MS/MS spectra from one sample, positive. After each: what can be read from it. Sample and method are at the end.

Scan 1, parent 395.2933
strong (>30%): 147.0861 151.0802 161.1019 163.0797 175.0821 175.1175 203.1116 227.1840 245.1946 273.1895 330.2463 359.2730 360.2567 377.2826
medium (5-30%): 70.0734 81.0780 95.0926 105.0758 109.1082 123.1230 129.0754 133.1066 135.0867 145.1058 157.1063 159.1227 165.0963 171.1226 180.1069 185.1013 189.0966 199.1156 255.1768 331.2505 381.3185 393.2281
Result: Ion formula C22H39N2O4+; adduct and structure open. This scan alone may not settle the call. Some main peaks are unassigned, so the spectrum may be mixed. Retention 5.0 min.

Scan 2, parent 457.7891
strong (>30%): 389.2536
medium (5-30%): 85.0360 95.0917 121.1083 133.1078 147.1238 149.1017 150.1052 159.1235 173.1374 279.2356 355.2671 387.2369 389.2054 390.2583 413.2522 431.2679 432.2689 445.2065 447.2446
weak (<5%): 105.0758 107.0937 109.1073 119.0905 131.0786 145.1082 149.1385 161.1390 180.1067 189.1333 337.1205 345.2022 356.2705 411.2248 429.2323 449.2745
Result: By mass alone: 159.1235 C6H15N4O+, 147.1238 C5H15N4O+. No confident formula. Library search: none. Retention 5.0 min.

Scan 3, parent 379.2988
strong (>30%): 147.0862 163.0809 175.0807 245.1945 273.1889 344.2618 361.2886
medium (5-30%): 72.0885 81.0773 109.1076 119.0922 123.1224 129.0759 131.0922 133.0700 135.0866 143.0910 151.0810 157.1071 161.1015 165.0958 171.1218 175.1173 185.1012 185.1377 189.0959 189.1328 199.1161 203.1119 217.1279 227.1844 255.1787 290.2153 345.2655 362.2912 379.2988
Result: Ion formula probably C22H39N2O3+. This scan alone may not settle the call. Some main peaks are unassigned, so the spectrum may be mixed. Retention 5.0 min.

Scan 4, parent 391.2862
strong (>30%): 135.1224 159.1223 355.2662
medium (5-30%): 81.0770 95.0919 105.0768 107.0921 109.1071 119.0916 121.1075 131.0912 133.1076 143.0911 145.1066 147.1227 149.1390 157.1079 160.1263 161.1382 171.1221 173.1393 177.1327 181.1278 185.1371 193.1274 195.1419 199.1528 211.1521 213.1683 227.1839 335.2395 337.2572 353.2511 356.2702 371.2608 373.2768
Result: Ion formula C24H39O4+; adduct and structure open. Some main peaks are unassigned, so the spectrum may be mixed. Retention 5.1 min.

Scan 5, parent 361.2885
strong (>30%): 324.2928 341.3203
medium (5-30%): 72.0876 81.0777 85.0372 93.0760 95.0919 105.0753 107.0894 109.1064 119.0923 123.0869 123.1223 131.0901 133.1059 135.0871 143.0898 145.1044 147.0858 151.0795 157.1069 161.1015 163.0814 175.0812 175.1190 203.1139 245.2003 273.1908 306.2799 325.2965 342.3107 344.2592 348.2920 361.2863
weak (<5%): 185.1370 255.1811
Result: Ion formula probably C22H37N2O2+. This scan alone may not settle the call. Some main peaks are unassigned, so the spectrum may be mixed. Retention 5.1 min.

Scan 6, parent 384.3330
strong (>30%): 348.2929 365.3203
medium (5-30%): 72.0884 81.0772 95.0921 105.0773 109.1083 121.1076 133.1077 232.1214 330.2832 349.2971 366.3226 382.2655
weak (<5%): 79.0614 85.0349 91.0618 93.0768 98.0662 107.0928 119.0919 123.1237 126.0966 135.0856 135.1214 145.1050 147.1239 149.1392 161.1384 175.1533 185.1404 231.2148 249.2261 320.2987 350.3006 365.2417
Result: No confident formula. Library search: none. Retention 5.1 min.

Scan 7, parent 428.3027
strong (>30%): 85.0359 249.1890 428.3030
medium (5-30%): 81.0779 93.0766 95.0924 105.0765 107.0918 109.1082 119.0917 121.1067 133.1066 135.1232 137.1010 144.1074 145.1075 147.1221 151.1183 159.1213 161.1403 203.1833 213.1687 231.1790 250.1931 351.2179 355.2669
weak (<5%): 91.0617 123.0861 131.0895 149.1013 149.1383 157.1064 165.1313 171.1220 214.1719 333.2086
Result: Ion formula probably C23H42NO6+. This scan alone may not settle the call. Retention 5.2 min.

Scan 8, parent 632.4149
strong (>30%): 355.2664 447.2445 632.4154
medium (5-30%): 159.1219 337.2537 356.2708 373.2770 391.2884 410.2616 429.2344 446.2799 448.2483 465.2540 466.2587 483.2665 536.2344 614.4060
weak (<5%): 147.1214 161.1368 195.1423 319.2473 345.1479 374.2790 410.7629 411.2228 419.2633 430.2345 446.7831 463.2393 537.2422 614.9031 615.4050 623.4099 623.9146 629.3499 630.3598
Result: Losses from the precursor: H2O to 614.4060. No confident formula. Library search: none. Retention 5.2 min.

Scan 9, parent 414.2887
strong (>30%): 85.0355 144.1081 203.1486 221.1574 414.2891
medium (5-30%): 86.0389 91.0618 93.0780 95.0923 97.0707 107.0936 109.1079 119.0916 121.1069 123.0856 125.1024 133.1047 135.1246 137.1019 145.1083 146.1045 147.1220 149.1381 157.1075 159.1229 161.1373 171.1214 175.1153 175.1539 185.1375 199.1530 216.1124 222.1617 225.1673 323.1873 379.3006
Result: By mass alone: 145.1083 C5H13N4O+. No confident formula. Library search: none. Retention 5.2 min.

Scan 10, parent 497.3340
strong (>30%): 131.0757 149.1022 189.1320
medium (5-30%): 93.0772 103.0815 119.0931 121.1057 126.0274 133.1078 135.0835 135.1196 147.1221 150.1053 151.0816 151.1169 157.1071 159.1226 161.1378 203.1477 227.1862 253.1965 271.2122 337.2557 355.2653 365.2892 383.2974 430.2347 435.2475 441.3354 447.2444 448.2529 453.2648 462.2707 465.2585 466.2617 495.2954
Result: Ion formula probably C24H49O10+. Another ion of the same compound would help confirm this. Some main peaks are unassigned, so the spectrum may be mixed. Retention 5.2 min.

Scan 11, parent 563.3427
strong (>30%): 563.3420 [precursor]
medium (5-30%): 491.3207 [C24H47N2O6S+] 492.3219 561.3370
weak (<5%): 121.1083 126.0277 133.1094 148.0084 177.1351 180.1068 [C7H18NO2S+] 293.2180 295.1512 315.2587 337.2553 355.2627 427.2145 429.2274 440.3421 [C25H46NO5+] 445.2340 445.2744 447.2391 465.2520 467.2537 469.3288 [C25H45N2O6+] 485.2580 [C25H41O7S+] 486.2629 491.2442 493.3191 500.2179 505.3257 [C26H49O7S+] 515.2297 543.3455 545.3435 560.2938 560.3354 561.2241
Result: Ion formula probably C27H51N2O8S+. This scan alone may not settle the call. Confidence 0.55. Retention 5.2 min.
Chance of each structure for C27H50N2O8S [M+H]+: C[N+](C)(C)CC(CC(=O)[O-])OC(=O)CCCCCCCC=CCCCCCCCC(=O)NCCS(=O)(=O)O (in silico), p=10% | not listed, p=90%

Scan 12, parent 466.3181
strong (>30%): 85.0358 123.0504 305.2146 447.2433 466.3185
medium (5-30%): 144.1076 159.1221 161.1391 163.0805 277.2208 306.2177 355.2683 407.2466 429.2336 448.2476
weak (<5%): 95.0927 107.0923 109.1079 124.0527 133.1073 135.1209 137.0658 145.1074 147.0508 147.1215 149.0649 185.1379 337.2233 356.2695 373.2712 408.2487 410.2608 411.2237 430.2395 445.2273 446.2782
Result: Ion formula C26H44NO6+; adduct and structure open. Retention 5.3 min.

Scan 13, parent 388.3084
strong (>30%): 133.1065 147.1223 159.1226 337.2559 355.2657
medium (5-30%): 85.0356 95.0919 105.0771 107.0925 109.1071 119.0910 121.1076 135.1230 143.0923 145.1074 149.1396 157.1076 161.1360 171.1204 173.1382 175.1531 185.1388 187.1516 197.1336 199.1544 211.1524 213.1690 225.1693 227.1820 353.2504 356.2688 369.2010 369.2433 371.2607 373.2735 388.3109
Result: By mass alone: 149.1396 C5H17N4O+, 143.0923 C5H11N4O+. No confident formula. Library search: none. Retention 5.3 min.

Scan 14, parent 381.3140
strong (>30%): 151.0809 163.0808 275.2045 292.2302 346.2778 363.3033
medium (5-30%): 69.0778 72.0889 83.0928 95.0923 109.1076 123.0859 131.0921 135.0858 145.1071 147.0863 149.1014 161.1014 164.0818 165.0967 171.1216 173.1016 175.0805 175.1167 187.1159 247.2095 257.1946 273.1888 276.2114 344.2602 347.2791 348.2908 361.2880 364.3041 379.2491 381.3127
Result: Ion formula probably C22H41N2O3+. This scan alone may not settle the call. Some main peaks are unassigned, so the spectrum may be mixed. Retention 5.3 min.

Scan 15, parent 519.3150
strong (>30%): 447.2946 519.3162 [precursor]
medium (5-30%): 142.9435 448.2991 516.3359 517.3470
weak (<5%): 147.1205 159.1189 188.0765 393.1299 423.2856 425.3062 431.2679 445.2780 [C21H42NaO8+] 448.2568 449.2873 463.2350 467.2791 517.2200
Result: Ion formula probably C24H48NaO10+. This scan alone may not settle the call. Confidence 0.70. Retention 5.3 min.
Chance of each structure for C24H48O10 [M+Na]+: CC(O)COC(C)COC(C)COC(C)COC(C)COC(C)COC(C)COCCC(=O)O, p=14% | not listed, p=86%

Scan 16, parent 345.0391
strong (>30%): 241.0468 258.0087 299.0348 [C15H11N2OS2+] 345.0405 [precursor]
medium (5-30%): 85.0347 121.1076 135.1223 239.1504 240.0394 240.2371 242.0492 260.0062 284.0691 300.0399 301.0385 330.2820
weak (<5%): 95.0933 105.0777 109.1068 119.0918 147.1238 157.1070 161.1375 173.1373 202.0868 222.1920 228.0535 240.9970 243.0455 257.9742 259.0053 267.0658 284.0096
Result: C16H13N2O3S2+; most likely C16H12N2O3S2 as [M+H]+. No structure assigned. Confidence 0.79. Retention 5.4 min.
Chance of each structure for C16H12N2O3S2 [M+H]+: COc1ccc2c(ccc3nc(C4=NC(C(=O)O)CS4)sc32)c1 (in silico), p=9% | O=C(O)C1CSC(C2=NC3=CC(C=c4cc(O)ccc4=C3)S2)=N1, p=3% | not listed, p=88%

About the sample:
Organism: Mus musculus
MS platform: impact
Time: day 35 post-infection
Latitude and longitude as deposited: 32.84 N, 117.26 W
Health: Chagas disease (infected)
Infection phase: post
Treatment: Trypanosoma cruzi infection (CL+Luc)
Method: LC-MS C18 positive ESI, maXis Impact
Extract: 50% methanol
Material: feces
Repository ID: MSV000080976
